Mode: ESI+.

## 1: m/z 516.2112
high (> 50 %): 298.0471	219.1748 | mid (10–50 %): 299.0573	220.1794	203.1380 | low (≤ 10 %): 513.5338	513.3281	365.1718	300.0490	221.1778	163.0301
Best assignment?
Unassigned. RT = 321 s

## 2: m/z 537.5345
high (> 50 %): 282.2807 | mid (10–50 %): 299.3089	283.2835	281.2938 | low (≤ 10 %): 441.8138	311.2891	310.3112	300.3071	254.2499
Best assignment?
Tentatively N-[2-(hexadecanoylamino)ethyl]hexadecanamide, CCCCCCCCCCCCCCCC(=O)NCCNC(=O)CCCCCCCCCCCCCCC or a related isomer (C34H68N2O2, [M+H]+). RT = 521 s.
Structure candidates for C34H68N2O2 [M+H]+, most likely first: N-[2-(hexadecanoylamino)ethyl]hexadecanamide, CCCCCCCCCCCCCCCC(=O)NCCNC(=O)CCCCCCCCCCCCCCC (67%); none of these (33%)
Fragment ions: 254.2499 = C16H32NO+; 281.2938 = C18H37N2+; 282.2807 = C18H36NO+; 299.3089 = C18H39N2O+

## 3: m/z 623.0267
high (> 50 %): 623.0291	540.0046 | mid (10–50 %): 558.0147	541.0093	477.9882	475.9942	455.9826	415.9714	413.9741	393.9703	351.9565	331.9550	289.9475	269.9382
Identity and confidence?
Likely inorganic or metal-containing ion. RT = 329 s

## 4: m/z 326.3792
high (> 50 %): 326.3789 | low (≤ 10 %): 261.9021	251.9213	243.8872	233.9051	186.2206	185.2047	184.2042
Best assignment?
Tentatively Didecyl-dimethylammonium, CCCCCCCCCC[N+](C)(C)CCCCCCCCCC or a related isomer (C22H48N, [M]+). RT = 411 s

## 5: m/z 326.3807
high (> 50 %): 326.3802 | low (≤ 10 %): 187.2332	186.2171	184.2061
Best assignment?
Composition C22H48N+; not identified further. RT = 483 s

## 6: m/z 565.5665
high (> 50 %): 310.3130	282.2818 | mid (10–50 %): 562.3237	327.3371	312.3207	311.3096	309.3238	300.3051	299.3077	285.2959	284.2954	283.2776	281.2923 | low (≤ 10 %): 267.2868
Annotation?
Likely N-[2-(hexadecanoylamino)ethyl]octadecanamide, CCCCCCCCCCCCCCCCCC(=O)NCCNC(=O)CCCCCCCCCCCCCCC or a close isomer (C36H72N2O2, [M+H]+). RT = 405 s.
Structure candidates for C36H72N2O2 [M+H]+, most likely first: N-[2-(hexadecanoylamino)ethyl]octadecanamide, CCCCCCCCCCCCCCCCCC(=O)NCCNC(=O)CCCCCCCCCCCCCCC (75%); none of these (25%)
Fragment ions: 281.2923 = C18H37N2+; 282.2818 = C18H36NO+; 283.2776 = C17H35N2O+; 284.2954 = C18H38NO+; 299.3077 = C18H39N2O+; 309.3238 = C20H41N2+; 310.3130 = C20H40NO+; 327.3371 = C20H43N2O+

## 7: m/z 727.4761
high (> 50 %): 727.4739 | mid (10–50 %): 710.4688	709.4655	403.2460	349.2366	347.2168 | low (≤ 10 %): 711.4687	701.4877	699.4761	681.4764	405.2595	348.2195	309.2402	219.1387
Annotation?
Mass differences fit H2O to 709.4655, CO to 699.4761. Candidate ion formulas, none certain: C38H67N2O11+, score 0.22; C45H63N2O6+, score 0.09. RT = 340 s

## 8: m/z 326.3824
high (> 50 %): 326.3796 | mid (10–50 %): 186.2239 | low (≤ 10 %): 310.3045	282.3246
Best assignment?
Tentatively Didecyl-dimethylammonium, CCCCCCCCCC[N+](C)(C)CCCCCCCCCC or a related isomer (C22H48N, [M]+). RT = 556 s

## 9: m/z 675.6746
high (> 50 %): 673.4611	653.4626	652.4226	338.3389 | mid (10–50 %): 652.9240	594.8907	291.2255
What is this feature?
Best ion formula, uncertain: C44H87N2O2+. This ion alone may not settle the call. RT = 376 s

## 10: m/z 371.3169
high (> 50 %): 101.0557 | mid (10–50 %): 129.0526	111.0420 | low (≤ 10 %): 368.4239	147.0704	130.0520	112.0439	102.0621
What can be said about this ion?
Best ion formula, uncertain: C22H43O4+. This ion alone may not settle the call. Some main peaks are unassigned, so the spectrum may be mixed. RT = 365 s

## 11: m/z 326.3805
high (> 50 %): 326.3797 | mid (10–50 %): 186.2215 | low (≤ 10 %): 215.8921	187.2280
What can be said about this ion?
Likely Didecyl-dimethylammonium, CCCCCCCCCC[N+](C)(C)CCCCCCCCCC or a close isomer (C22H48N, [M]+). RT = 510 s

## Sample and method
Instrument: microTOF LC
Preparation in this study: Culture extracts diluted 1:10 and analysed by microTOF LC-MS; media controls diluted 1:10 or 1:100.
Study design: Extracts of Streptomyces sp. QL37 wild type, lug gene mutants and strains with lug genes expressed from an ermE promoter were grown on MM and R5 media and analysed alongside media controls and a lugdunomycin standard. The design tests the role of lug genes in lugdunomycin production.
This injection: run type: standard; material: lugdunomycin
Data set: Streptomyces species QL37 standards
Keywords: standards, pure compounds
